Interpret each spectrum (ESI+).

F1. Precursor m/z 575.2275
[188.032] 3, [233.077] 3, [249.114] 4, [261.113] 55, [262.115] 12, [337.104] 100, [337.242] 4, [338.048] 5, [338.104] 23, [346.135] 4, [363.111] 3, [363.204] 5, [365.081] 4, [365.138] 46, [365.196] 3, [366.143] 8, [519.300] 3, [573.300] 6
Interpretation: Ion C31H36NaO9+, likely [M+Na]+ of C31H36O9; structure open. It comes off at 4.6 min.
Fragment ions: 365.081 C15H18NaO9+

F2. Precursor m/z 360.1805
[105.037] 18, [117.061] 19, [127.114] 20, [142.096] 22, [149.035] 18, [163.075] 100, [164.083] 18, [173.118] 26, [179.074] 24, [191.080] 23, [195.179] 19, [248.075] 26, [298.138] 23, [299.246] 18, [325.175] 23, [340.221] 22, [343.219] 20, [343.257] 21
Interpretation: Tentative composition C20H26NO5+. Much of the strong signal is not assigned to this ion. It comes off at 4.6 min.

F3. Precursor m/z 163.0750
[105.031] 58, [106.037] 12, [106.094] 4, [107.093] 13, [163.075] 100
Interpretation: Tentative composition C10H11O2+. It comes off at 4.6 min.

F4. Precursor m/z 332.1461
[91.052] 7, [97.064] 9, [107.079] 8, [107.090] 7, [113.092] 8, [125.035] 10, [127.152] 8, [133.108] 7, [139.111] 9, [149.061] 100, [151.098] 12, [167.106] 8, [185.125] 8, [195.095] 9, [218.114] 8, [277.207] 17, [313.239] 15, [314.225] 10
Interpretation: Tentative composition C18H22NO5+. This scan alone may not settle the call. It comes off at 4.7 min.
Fragment ions: 97.064 C6H9O+ | 139.111 C9H15O+ (C9H7NO4 lost) | 149.061 C9H9O2+ (C9H13NO3 lost) | 151.098 C6H15O4+ (C12H7NO lost) | 167.106 C10H15O2+ (C8H7NO3 lost)

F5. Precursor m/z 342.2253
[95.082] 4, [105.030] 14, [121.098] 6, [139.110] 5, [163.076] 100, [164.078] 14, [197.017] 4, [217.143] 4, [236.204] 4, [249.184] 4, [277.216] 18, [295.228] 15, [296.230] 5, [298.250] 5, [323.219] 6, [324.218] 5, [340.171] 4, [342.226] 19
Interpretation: Tentative composition C18H32NO5+. It comes off at 4.6 min.
Fragment ions: 163.076 C10H11O2+ (C8H21NO3 lost) | 217.143 C11H21O4+ (C7H11NO lost) | 324.218 C18H30NO4+ (H2O lost) | 342.226 precursor

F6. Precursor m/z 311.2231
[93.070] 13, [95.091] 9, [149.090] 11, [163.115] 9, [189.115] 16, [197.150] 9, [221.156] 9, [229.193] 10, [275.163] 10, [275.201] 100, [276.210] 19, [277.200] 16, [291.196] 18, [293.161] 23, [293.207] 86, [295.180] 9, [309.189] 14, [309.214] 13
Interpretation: Tentative composition C18H31O4+. It comes off at 4.6 min.

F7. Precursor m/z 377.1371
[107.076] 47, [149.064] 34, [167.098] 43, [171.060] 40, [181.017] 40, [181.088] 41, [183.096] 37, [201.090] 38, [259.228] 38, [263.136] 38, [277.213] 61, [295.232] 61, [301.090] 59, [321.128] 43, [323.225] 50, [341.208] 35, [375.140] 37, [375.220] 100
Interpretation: No annotation. It comes off at 4.6 min.

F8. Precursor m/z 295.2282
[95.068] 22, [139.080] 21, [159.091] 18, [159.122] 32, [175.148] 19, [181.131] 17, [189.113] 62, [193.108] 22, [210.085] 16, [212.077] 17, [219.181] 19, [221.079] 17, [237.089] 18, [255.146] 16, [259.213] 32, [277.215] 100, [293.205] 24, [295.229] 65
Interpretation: Composition C18H31O3+; not identified further. This scan alone may not settle the call. Much of the strong signal is not assigned to this ion. It comes off at 4.6 min.

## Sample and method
Organism: Homo sapiens
Mass spectrometer: maXis
Preparation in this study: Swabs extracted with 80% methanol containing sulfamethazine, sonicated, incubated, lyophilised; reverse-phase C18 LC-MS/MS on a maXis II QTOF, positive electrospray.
Sample metadata: treatment: decomposition of donor body outdoors; method: reverse phase C18, positive ESI, maXis II; clinical group: deceased; material: skin swab; extract: 80% methanol
Data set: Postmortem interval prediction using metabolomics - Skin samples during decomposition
